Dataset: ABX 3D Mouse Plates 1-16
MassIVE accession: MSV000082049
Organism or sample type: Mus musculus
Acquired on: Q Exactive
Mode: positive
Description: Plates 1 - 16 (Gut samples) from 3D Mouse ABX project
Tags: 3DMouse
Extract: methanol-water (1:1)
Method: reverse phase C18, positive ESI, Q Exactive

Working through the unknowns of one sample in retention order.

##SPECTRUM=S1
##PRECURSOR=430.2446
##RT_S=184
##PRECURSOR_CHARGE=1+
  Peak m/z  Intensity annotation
   57.8949         28
   81.0701         37
   84.0811         61 C5H10N+ tetrahydropyridinium (piperidine type)
  102.0913         56 C5H12NO+
  115.0392        120  C5H7O3+
  123.1170        260   C9H15+
  129.1027         35
  157.1091         28
  159.0657        245 C7H11O4+
  165.0224         31
  216.1236       1000 C10H18NO4+
  299.7055         37
  342.3868         27
  430.2443        169 C21H36NO8+ (precursor)
//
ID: [M+H]+ of C21H35NO8, probably COC(=O)CCC(=O)OCCN1C(C)(C)CC(OC(=O)CCC(=O)OC)CC1(C)C. Likely class: Carboxylic acids and derivatives. (p = 0.76).
Chance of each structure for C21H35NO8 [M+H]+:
- 0.76 COC(=O)CCC(=O)OCCN1C(C)(C)CC(OC(=O)CCC(=O)OC)CC1(C)C
- 0.24 none of these

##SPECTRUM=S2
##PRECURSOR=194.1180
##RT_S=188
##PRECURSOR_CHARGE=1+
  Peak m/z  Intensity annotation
   58.0657        174   C3H8N+
  107.0496         27   C7H7O+
  135.0443        603  C8H7O2+
  136.0479         15
  170.9143         45
  188.9246        143
  194.1178       1000 C11H16NO2+ (precursor)
//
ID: [M]+ of C11H16NO2; a weak lead is (4-carboxyphenyl)methyl-trimethylazanium, C[N+](C)(C)Cc1ccc(C(=O)O)cc1 or something close to it. Likely class: Benzene and substituted derivatives. (p = 0.51).
Chance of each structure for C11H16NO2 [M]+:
- 0.43 (4-carboxyphenyl)methyl-trimethylazanium, C[N+](C)(C)Cc1ccc(C(=O)O)cc1
- 0.03 (3-carboxyphenyl)methyl-trimethylazanium, C[N+](C)(C)Cc1cccc(C(=O)O)c1
- 0.54 none of these

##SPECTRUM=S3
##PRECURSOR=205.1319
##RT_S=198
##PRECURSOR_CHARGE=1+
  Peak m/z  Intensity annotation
   84.9600        174
  132.1140         31
  148.8757         35
  178.1205        974 C9H17NNaO+
  184.9194         39
  205.1319       1000 C10H18N2NaO+ (precursor)
//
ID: Best ion formula, uncertain: C10H18N2NaO+. A better scan would help confirm this. (p = 0.88)

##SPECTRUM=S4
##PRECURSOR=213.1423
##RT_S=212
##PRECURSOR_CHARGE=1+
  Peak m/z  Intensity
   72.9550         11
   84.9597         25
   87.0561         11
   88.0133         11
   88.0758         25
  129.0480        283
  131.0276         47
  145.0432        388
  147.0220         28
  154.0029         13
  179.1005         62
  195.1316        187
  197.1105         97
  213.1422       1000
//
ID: Losses from the precursor: H2O to 195.1316.

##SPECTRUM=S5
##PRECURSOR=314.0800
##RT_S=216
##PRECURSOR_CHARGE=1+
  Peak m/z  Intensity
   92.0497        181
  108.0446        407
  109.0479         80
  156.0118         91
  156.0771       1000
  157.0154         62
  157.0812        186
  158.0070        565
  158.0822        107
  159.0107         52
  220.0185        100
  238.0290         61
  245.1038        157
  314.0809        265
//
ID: By mass alone: 156.0771 C6H10N3O2+, 108.0446 C6H6NO+, 92.0497 C6H6N+.

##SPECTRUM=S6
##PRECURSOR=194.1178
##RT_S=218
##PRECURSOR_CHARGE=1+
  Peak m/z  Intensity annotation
   58.0657        203   C3H8N+
   58.9610         14
   84.9600         18
  107.0495         31   C7H7O+
  135.0443        666  C8H7O2+
  136.0476         17
  170.9143         31
  188.9249         89
  194.1180       1000 C11H16NO2+ (precursor)
//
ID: Tentatively (4-carboxyphenyl)methyl-trimethylazanium, C[N+](C)(C)Cc1ccc(C(=O)O)cc1 (C11H16NO2, [M]+). (p = 0.57).
Chance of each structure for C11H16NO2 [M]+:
- 0.57 (4-carboxyphenyl)methyl-trimethylazanium, C[N+](C)(C)Cc1ccc(C(=O)O)cc1
- 0.06 (3-carboxyphenyl)methyl-trimethylazanium, C[N+](C)(C)Cc1cccc(C(=O)O)c1
- 0.37 none of these

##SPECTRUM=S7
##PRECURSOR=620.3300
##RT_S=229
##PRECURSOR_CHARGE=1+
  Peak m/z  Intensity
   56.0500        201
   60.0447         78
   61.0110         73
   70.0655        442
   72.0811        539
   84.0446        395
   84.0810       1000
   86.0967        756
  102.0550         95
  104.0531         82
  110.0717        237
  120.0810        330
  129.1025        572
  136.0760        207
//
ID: By mass alone: 136.0760 C8H10NO+, 129.1025 C6H13N2O+, 120.0810 C8H10N+, 102.0550 C4H8NO2+, 86.0967 C5H12N+, 84.0810 C5H10N+, 84.0446 C4H6NO+, 72.0811 C4H10N+, 70.0655 C4H8N+, 60.0447 C2H6NO+, 56.0500 C3H6N+.

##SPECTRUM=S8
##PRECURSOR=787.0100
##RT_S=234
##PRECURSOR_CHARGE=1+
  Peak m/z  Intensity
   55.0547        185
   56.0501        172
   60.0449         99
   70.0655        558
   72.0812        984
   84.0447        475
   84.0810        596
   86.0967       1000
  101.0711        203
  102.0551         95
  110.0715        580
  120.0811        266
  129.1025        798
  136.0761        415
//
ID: By mass alone: 136.0761 C8H10NO+, 129.1025 C6H13N2O+, 120.0811 C8H10N+, 110.0715 C5H8N3+, 102.0551 C4H8NO2+, 101.0711 C4H9N2O+, 86.0967 C5H12N+, 84.0810 C5H10N+, 84.0447 C4H6NO+, 72.0812 C4H10N+, 70.0655 C4H8N+, 60.0449 C2H6NO+, 56.0501 C3H6N+, 55.0547 C4H7+.

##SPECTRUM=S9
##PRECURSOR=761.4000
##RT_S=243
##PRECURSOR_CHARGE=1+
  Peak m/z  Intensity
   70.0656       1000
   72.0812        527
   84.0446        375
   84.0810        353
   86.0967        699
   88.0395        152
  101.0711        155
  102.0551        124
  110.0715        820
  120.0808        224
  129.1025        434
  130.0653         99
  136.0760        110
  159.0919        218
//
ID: By mass alone: 159.0919 C10H11N2+, 136.0760 C8H10NO+, 130.0653 C9H8N+, 129.1025 C6H13N2O+, 120.0808 C8H10N+, 110.0715 C5H8N3+, 102.0551 C4H8NO2+, 101.0711 C4H9N2O+, 88.0395 C3H6NO2+, 86.0967 C5H12N+, 84.0810 C5H10N+, 84.0446 C4H6NO+, 72.0812 C4H10N+, 70.0656 C4H8N+.

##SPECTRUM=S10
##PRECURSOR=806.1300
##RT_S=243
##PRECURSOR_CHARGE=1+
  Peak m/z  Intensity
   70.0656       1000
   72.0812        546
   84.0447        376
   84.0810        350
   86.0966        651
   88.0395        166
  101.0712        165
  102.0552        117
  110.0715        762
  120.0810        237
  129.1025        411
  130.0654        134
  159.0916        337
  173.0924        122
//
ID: By mass alone: 173.0924 C7H13N2O3+, 159.0916 C10H11N2+, 130.0654 C9H8N+, 129.1025 C6H13N2O+, 120.0810 C8H10N+, 110.0715 C5H8N3+, 102.0552 C4H8NO2+, 101.0712 C4H9N2O+, 88.0395 C3H6NO2+, 86.0966 C5H12N+, 84.0810 C5H10N+, 84.0447 C4H6NO+, 72.0812 C4H10N+, 70.0656 C4H8N+.

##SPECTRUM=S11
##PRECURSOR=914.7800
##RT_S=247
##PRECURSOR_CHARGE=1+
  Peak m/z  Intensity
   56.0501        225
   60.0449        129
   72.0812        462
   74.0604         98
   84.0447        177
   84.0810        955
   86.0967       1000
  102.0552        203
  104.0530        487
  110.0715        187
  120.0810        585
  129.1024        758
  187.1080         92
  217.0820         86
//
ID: By mass alone: 129.1024 C6H13N2O+, 120.0810 C8H10N+, 110.0715 C5H8N3+, 102.0552 C4H8NO2+, 86.0967 C5H12N+, 84.0810 C5H10N+, 84.0447 C4H6NO+, 74.0604 C3H8NO+, 72.0812 C4H10N+, 60.0449 C2H6NO+, 56.0501 C3H6N+.

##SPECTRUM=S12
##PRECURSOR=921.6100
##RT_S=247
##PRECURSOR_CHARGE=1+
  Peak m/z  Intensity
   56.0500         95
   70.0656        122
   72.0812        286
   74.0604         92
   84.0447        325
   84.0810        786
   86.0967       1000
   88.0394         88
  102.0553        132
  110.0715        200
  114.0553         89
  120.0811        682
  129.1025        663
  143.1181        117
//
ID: By mass alone: 143.1181 C7H15N2O+, 129.1025 C6H13N2O+, 120.0811 C8H10N+, 114.0553 C5H8NO2+, 110.0715 C5H8N3+, 102.0553 C4H8NO2+, 88.0394 C3H6NO2+, 86.0967 C5H12N+, 84.0810 C5H10N+, 84.0447 C4H6NO+, 74.0604 C3H8NO+, 72.0812 C4H10N+, 70.0656 C4H8N+, 56.0500 C3H6N+.

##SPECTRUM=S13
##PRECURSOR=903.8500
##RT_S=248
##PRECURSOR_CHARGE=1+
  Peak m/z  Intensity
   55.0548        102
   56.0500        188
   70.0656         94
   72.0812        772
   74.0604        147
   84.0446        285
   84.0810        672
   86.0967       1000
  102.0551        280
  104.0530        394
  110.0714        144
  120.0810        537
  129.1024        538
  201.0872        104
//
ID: By mass alone: 129.1024 C6H13N2O+, 120.0810 C8H10N+, 110.0714 C5H8N3+, 102.0551 C4H8NO2+, 86.0967 C5H12N+, 84.0810 C5H10N+, 84.0446 C4H6NO+, 74.0604 C3H8NO+, 72.0812 C4H10N+, 70.0656 C4H8N+, 56.0500 C3H6N+, 55.0548 C4H7+.

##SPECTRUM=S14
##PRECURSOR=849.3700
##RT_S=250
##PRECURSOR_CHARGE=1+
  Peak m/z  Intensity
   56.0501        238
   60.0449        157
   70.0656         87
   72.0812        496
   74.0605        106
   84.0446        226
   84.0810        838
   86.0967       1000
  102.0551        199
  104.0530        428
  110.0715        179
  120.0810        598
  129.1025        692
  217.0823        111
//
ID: By mass alone: 129.1025 C6H13N2O+, 120.0810 C8H10N+, 110.0715 C5H8N3+, 102.0551 C4H8NO2+, 86.0967 C5H12N+, 84.0810 C5H10N+, 84.0446 C4H6NO+, 74.0605 C3H8NO+, 72.0812 C4H10N+, 70.0656 C4H8N+, 60.0449 C2H6NO+, 56.0501 C3H6N+.

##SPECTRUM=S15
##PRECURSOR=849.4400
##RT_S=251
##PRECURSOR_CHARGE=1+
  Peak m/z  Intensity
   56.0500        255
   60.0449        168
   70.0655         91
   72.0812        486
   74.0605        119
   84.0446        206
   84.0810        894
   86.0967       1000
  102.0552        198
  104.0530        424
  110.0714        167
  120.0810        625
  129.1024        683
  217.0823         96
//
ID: By mass alone: 129.1024 C6H13N2O+, 120.0810 C8H10N+, 110.0714 C5H8N3+, 102.0552 C4H8NO2+, 86.0967 C5H12N+, 84.0810 C5H10N+, 84.0446 C4H6NO+, 74.0605 C3H8NO+, 72.0812 C4H10N+, 70.0655 C4H8N+, 60.0449 C2H6NO+, 56.0500 C3H6N+.

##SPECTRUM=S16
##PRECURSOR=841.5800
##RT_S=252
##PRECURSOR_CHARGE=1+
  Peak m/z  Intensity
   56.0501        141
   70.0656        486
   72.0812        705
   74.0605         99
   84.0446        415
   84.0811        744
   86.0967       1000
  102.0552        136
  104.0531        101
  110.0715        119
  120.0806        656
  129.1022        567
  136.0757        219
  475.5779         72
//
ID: By mass alone: 136.0757 C8H10NO+, 129.1022 C6H13N2O+, 120.0806 C8H10N+, 110.0715 C5H8N3+, 102.0552 C4H8NO2+, 86.0967 C5H12N+, 84.0811 C5H10N+, 84.0446 C4H6NO+, 74.0605 C3H8NO+, 72.0812 C4H10N+, 70.0656 C4H8N+, 56.0501 C3H6N+.

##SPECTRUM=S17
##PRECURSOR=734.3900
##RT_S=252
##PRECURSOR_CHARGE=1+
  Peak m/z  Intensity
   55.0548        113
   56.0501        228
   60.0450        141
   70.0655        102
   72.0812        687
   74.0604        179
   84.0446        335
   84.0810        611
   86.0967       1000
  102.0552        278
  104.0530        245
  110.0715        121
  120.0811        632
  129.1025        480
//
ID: Candidate ion formulas, none certain: C34H60N3O12S+ (score 0.19, explains 95%). By mass alone: 129.1025 C6H13N2O+, 120.0811 C8H10N+, 110.0715 C5H8N3+, 102.0552 C4H8NO2+, 86.0967 C5H12N+, 84.0810 C5H10N+, 84.0446 C4H6NO+, 74.0604 C3H8NO+, 72.0812 C4H10N+, 70.0655 C4H8N+, 60.0450 C2H6NO+, 56.0501 C3H6N+, 55.0548 C4H7+.

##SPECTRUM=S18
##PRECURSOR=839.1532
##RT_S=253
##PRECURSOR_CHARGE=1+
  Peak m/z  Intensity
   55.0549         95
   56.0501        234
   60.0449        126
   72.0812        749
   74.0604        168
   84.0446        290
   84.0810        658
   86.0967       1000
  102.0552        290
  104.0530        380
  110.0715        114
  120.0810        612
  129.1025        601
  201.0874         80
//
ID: By mass alone: 129.1025 C6H13N2O+, 120.0810 C8H10N+, 110.0715 C5H8N3+, 102.0552 C4H8NO2+, 86.0967 C5H12N+, 84.0810 C5H10N+, 84.0446 C4H6NO+, 74.0604 C3H8NO+, 72.0812 C4H10N+, 60.0449 C2H6NO+, 56.0501 C3H6N+, 55.0549 C4H7+.

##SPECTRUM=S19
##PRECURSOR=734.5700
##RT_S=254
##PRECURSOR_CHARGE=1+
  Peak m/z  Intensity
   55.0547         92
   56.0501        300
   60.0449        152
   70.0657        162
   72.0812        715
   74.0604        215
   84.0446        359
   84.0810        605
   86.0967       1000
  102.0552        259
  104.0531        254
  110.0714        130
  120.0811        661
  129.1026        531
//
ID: By mass alone: 129.1026 C6H13N2O+, 120.0811 C8H10N+, 110.0714 C5H8N3+, 102.0552 C4H8NO2+, 86.0967 C5H12N+, 84.0810 C5H10N+, 84.0446 C4H6NO+, 74.0604 C3H8NO+, 72.0812 C4H10N+, 70.0657 C4H8N+, 60.0449 C2H6NO+, 56.0501 C3H6N+, 55.0547 C4H7+.

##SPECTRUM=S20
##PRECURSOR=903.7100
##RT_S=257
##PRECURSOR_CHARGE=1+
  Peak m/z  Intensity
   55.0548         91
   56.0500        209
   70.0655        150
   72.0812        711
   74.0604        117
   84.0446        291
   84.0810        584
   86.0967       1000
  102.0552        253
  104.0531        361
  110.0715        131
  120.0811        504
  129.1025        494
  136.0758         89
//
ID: By mass alone: 136.0758 C8H10NO+, 129.1025 C6H13N2O+, 120.0811 C8H10N+, 110.0715 C5H8N3+, 102.0552 C4H8NO2+, 86.0967 C5H12N+, 84.0810 C5H10N+, 84.0446 C4H6NO+, 74.0604 C3H8NO+, 72.0812 C4H10N+, 70.0655 C4H8N+, 56.0500 C3H6N+, 55.0548 C4H7+.

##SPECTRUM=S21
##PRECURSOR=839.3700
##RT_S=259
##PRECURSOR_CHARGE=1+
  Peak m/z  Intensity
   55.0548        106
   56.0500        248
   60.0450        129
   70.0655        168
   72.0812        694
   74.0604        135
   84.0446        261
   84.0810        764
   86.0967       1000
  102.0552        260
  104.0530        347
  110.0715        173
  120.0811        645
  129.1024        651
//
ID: By mass alone: 129.1024 C6H13N2O+, 120.0811 C8H10N+, 110.0715 C5H8N3+, 102.0552 C4H8NO2+, 86.0967 C5H12N+, 84.0810 C5H10N+, 84.0446 C4H6NO+, 74.0604 C3H8NO+, 72.0812 C4H10N+, 70.0655 C4H8N+, 60.0450 C2H6NO+, 56.0500 C3H6N+, 55.0548 C4H7+.

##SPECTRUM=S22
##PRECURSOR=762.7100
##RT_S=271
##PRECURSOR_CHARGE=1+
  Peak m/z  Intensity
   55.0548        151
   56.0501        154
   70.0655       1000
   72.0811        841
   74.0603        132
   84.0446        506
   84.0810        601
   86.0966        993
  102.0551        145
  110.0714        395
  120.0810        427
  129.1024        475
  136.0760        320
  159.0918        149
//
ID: By mass alone: 159.0918 C10H11N2+, 136.0760 C8H10NO+, 129.1024 C6H13N2O+, 120.0810 C8H10N+, 110.0714 C5H8N3+, 102.0551 C4H8NO2+, 86.0966 C5H12N+, 84.0810 C5H10N+, 84.0446 C4H6NO+, 74.0603 C3H8NO+, 72.0811 C4H10N+, 70.0655 C4H8N+, 56.0501 C3H6N+, 55.0548 C4H7+.

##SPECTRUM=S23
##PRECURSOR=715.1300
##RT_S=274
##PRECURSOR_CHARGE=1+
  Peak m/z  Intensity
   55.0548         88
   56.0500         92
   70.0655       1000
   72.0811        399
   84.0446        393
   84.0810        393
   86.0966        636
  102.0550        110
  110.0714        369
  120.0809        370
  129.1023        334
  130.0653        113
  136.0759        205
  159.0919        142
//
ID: By mass alone: 159.0919 C10H11N2+, 136.0759 C8H10NO+, 130.0653 C9H8N+, 129.1023 C6H13N2O+, 120.0809 C8H10N+, 110.0714 C5H8N3+, 102.0550 C4H8NO2+, 86.0966 C5H12N+, 84.0810 C5H10N+, 84.0446 C4H6NO+, 72.0811 C4H10N+, 70.0655 C4H8N+, 56.0500 C3H6N+, 55.0548 C4H7+.

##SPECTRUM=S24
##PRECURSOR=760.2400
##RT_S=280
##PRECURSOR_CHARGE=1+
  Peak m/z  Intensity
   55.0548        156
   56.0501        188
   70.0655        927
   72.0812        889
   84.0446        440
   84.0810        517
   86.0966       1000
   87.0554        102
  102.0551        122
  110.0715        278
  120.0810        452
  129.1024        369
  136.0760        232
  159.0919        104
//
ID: By mass alone: 159.0919 C10H11N2+, 136.0760 C8H10NO+, 129.1024 C6H13N2O+, 120.0810 C8H10N+, 110.0715 C5H8N3+, 102.0551 C4H8NO2+, 87.0554 C3H7N2O+, 86.0966 C5H12N+, 84.0810 C5H10N+, 84.0446 C4H6NO+, 72.0812 C4H10N+, 70.0655 C4H8N+, 56.0501 C3H6N+, 55.0548 C4H7+.

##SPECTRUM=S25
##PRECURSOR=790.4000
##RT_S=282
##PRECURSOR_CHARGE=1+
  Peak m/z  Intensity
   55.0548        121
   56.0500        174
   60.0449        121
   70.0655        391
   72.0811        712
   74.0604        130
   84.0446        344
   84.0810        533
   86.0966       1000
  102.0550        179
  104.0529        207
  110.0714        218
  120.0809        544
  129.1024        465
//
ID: By mass alone: 129.1024 C6H13N2O+, 120.0809 C8H10N+, 110.0714 C5H8N3+, 102.0550 C4H8NO2+, 86.0966 C5H12N+, 84.0810 C5H10N+, 84.0446 C4H6NO+, 74.0604 C3H8NO+, 72.0811 C4H10N+, 70.0655 C4H8N+, 60.0449 C2H6NO+, 56.0500 C3H6N+, 55.0548 C4H7+.

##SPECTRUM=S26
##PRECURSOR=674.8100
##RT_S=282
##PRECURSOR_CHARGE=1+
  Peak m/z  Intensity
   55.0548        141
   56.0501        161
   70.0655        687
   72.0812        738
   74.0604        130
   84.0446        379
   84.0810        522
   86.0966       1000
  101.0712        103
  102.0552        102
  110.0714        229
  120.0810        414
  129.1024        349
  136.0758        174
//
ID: By mass alone: 136.0758 C8H10NO+, 129.1024 C6H13N2O+, 120.0810 C8H10N+, 110.0714 C5H8N3+, 102.0552 C4H8NO2+, 101.0712 C4H9N2O+, 86.0966 C5H12N+, 84.0810 C5H10N+, 84.0446 C4H6NO+, 74.0604 C3H8NO+, 72.0812 C4H10N+, 70.0655 C4H8N+, 56.0501 C3H6N+, 55.0548 C4H7+.

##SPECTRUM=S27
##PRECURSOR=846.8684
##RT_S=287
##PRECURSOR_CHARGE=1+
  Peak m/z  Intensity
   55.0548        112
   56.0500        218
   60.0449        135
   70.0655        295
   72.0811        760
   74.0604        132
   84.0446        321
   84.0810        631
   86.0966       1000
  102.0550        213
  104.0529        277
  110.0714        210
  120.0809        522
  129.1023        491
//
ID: By mass alone: 129.1023 C6H13N2O+, 120.0809 C8H10N+, 110.0714 C5H8N3+, 102.0550 C4H8NO2+, 86.0966 C5H12N+, 84.0810 C5H10N+, 84.0446 C4H6NO+, 74.0604 C3H8NO+, 72.0811 C4H10N+, 70.0655 C4H8N+, 60.0449 C2H6NO+, 56.0500 C3H6N+, 55.0548 C4H7+.

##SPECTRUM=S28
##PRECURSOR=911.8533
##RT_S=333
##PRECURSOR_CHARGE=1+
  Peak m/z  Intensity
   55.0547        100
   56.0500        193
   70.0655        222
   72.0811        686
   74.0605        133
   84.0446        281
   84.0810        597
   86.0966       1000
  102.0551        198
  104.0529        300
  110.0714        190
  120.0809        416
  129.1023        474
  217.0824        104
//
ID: By mass alone: 129.1023 C6H13N2O+, 120.0809 C8H10N+, 110.0714 C5H8N3+, 102.0551 C4H8NO2+, 86.0966 C5H12N+, 84.0810 C5H10N+, 84.0446 C4H6NO+, 74.0605 C3H8NO+, 72.0811 C4H10N+, 70.0655 C4H8N+, 56.0500 C3H6N+, 55.0547 C4H7+.

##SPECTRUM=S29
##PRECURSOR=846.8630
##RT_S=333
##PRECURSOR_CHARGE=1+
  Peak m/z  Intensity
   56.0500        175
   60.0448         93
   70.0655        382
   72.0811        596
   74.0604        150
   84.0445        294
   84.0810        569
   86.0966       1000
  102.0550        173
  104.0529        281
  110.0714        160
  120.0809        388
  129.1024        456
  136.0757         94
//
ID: By mass alone: 136.0757 C8H10NO+, 129.1024 C6H13N2O+, 120.0809 C8H10N+, 110.0714 C5H8N3+, 102.0550 C4H8NO2+, 86.0966 C5H12N+, 84.0810 C5H10N+, 84.0445 C4H6NO+, 74.0604 C3H8NO+, 72.0811 C4H10N+, 70.0655 C4H8N+, 60.0448 C2H6NO+, 56.0500 C3H6N+.
